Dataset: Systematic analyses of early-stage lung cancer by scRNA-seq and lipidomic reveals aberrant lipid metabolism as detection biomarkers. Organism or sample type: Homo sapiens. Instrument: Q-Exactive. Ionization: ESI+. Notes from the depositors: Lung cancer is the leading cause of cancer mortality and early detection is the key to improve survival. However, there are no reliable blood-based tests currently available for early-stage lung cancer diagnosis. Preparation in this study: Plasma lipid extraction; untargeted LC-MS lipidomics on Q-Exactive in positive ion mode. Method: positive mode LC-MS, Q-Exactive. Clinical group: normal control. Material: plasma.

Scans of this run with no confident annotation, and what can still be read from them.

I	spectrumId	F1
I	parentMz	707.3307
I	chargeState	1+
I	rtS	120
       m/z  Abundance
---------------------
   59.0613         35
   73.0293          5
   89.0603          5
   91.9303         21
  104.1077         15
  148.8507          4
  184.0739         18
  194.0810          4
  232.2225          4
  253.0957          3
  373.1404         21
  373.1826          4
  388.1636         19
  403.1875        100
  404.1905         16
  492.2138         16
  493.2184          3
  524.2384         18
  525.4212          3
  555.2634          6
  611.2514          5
Small ions: 104.1077 C5H14NO+, 89.0603 C4H9O2+, 73.0293 C3H5O2+, 59.0613 C2H7N2+. No confident formula. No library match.

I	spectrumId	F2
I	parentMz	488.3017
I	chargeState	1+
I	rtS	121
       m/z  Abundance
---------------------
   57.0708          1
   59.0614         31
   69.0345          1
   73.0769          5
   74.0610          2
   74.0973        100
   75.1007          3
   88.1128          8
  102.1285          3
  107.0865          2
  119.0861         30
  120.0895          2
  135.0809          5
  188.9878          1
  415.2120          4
[M+Na]+ of C26H43NO6; a weak lead is glycocholic acid, CC(CCC(=O)NCC(=O)O)C1CCC2C3C(O)CC4CC(O)CCC4(C)C3CC(O)C12C or something close to it. Another ion of the same compound would help confirm this.
Assigned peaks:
  135.0809 C9H11O+
  119.0861 C9H11+
  88.1128 C5H14N+
  74.0973 C4H12N+

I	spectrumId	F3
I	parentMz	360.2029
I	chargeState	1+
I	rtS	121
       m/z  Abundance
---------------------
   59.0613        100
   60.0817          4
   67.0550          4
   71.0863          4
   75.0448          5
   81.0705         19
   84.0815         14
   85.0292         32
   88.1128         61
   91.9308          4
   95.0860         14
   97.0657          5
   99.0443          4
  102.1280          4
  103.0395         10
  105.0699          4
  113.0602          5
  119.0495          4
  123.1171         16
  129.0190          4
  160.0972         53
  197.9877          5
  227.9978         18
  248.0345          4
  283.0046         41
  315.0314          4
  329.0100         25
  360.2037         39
Ion formula probably C17H30NO7+. The call may need more than this one scan.
Assigned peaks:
  360.2037 precursor
  160.0972 C7H14NO3+
  129.0190 C5H5O4+
  123.1171 C9H15+
  113.0602 C6H9O2+
  103.0395 C4H7O3+
  102.1280 C6H16N+
  99.0443 C5H7O2+
  97.0657 C6H9O+
  95.0860 C7H11+
  88.1128 C5H14N+
  85.0292 C4H5O2+
  84.0815 C5H10N+
  81.0705 C6H9+
  75.0448 C3H7O2+

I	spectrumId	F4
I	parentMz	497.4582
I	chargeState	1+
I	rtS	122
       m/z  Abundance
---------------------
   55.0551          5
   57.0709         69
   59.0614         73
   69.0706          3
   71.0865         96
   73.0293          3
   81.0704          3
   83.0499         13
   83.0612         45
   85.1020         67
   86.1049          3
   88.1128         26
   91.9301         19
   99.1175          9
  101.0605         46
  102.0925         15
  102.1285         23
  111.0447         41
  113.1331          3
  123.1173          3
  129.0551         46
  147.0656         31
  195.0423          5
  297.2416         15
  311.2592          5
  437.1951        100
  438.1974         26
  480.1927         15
Ion formula probably C31H61O4+. Class: Fatty Acyls.
Assigned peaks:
  311.2592 C19H35O3+
  147.0656 C6H11O4+
  129.0551 C6H9O3+
  111.0447 C6H7O2+
  101.0605 C5H9O2+
  99.1175 C7H15+
  85.1020 C6H13+
  83.0499 C5H7O+
  71.0865 C5H11+
  57.0709 C4H9+
  55.0551 C4H7+

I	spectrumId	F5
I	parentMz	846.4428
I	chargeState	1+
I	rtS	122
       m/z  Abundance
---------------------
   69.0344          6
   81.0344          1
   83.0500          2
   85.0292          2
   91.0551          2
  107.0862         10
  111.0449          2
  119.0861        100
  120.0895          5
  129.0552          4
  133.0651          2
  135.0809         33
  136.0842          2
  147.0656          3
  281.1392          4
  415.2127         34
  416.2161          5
Small ions: 119.0861 C9H11+, 107.0862 C8H11+. No confident formula. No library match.

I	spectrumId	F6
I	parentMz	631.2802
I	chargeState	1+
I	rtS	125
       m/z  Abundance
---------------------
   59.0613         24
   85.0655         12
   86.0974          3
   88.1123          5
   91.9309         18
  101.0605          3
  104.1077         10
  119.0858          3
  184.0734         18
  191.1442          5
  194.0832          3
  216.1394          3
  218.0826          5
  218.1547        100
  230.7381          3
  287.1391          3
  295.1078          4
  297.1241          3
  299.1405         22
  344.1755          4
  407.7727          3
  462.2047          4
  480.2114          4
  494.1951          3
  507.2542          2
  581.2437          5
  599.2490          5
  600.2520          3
Ion formula probably C34H39N4O8+. This scan alone may not settle the call.
Assigned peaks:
  599.2490 C33H35N4O7+ (CH4O lost)
  581.2437 C33H33N4O6+ (CH6O2 lost)
  462.2047 C26H28N3O5+
  299.1405 C17H19N2O3+
  218.1547 C14H20NO+
  218.0826 C12H12NO3+
  191.1442 C13H19O+
  104.1077 C5H14NO+
  88.1123 C5H14N+
  85.0655 C5H9O+
  59.0613 C2H7N2+

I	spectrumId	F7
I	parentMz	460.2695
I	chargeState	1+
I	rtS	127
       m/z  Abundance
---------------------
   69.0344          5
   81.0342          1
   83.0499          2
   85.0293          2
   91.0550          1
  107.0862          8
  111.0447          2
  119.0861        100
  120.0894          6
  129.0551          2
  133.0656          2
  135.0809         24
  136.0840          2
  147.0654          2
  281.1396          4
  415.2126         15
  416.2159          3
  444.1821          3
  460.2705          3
Losses from the precursor: C2H7N to 415.2126. Small ions: 119.0861 C9H11+, 107.0862 C8H11+. No confident formula. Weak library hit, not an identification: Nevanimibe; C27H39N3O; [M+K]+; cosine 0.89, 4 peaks.

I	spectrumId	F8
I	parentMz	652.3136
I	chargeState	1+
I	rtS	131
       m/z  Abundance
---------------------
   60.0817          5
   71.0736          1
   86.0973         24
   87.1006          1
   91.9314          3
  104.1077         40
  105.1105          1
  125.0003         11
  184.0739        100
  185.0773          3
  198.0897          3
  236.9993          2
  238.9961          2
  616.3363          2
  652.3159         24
Small ions: 104.1077 C5H14NO+, 86.0973 C5H12N+, 60.0817 C3H10N+. Possible markers: 104.1077 (choline). No confident formula. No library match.

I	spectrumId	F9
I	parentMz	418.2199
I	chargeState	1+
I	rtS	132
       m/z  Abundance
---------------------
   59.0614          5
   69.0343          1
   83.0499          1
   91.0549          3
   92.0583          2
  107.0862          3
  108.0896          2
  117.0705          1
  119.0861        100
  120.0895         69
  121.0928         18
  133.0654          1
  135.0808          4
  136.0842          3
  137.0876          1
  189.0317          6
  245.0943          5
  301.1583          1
Small ions: 119.0861 C9H11+, 59.0614 C2H7N2+. No confident formula. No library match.

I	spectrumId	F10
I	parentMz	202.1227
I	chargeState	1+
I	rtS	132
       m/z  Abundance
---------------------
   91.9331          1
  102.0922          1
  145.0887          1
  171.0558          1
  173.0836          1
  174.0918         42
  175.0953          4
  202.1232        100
[M+H]+ of C13H15NO; best candidate, uncertain: 6-ethoxy-2,4-dimethylquinoline, CCOc1ccc2nc(C)cc(C)c2c1.
Structure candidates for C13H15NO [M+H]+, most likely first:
  0.66 6-ethoxy-2,4-dimethylquinoline, CCOc1ccc2nc(C)cc(C)c2c1
  0.34 other
Assigned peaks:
  202.1232 precursor
  174.0918 C11H12NO+ (C2H4 lost)

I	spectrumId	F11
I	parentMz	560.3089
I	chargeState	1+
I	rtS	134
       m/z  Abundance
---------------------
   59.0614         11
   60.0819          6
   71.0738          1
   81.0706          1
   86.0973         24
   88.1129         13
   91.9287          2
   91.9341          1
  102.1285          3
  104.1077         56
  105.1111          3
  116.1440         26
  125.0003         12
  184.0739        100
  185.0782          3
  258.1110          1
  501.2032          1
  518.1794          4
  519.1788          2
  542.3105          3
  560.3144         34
Tentatively the lipid LPC 18:1 (C26H52NO7P, [M+K]+).
Assigned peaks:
  560.3144 precursor
  116.1440 C7H18N+
  104.1077 C5H14NO+
  88.1129 C5H14N+
  86.0973 C5H12N+
  60.0819 C3H10N+

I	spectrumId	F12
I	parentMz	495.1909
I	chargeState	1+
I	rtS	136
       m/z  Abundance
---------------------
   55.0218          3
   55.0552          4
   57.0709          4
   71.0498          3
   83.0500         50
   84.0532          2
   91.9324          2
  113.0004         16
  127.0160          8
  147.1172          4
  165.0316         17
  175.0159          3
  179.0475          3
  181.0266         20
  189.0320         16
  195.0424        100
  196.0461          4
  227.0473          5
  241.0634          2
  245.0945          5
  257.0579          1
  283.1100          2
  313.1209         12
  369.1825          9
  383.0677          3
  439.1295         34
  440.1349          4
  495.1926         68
Losses from the precursor: C4H8 to 439.1295. Candidate ion formulas, none certain: C21H37O9P2+, score 0.24. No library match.

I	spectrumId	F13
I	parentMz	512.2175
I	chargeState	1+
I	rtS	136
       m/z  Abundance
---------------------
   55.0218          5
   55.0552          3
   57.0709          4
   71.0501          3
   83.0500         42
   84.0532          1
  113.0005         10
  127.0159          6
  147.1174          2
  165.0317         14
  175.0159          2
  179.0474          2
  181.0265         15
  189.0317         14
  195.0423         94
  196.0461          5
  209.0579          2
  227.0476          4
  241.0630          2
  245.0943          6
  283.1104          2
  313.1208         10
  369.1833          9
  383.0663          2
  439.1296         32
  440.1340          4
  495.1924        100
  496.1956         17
Losses from the precursor: NH3 to 495.1924. Candidate ion formulas, none certain: C28H31N3NaO5+, score 0.10. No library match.

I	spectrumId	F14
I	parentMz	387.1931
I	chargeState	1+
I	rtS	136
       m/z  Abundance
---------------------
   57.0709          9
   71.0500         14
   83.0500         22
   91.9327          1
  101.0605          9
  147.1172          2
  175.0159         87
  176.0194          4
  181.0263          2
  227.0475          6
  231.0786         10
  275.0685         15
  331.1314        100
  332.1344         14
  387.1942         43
Ion formula probably C21H27N2O5+.
Assigned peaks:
  387.1942 precursor
  331.1314 C17H19N2O5+ (C4H8 lost)
  275.0685 C13H11N2O5+
  231.0786 C12H11N2O3+
  227.0475 C12H7N2O3+
  101.0605 C5H9O2+
  83.0500 C5H7O+
  71.0500 C4H7O+
  57.0709 C4H9+

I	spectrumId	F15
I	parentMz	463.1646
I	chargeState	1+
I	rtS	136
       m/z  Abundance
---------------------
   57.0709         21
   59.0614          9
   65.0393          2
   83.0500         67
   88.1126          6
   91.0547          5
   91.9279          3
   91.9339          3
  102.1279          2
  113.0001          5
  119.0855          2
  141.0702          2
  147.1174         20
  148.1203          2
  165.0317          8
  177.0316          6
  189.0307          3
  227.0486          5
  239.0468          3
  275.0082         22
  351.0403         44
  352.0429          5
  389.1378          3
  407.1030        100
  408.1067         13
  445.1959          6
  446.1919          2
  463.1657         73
Likely metal adduct ion.
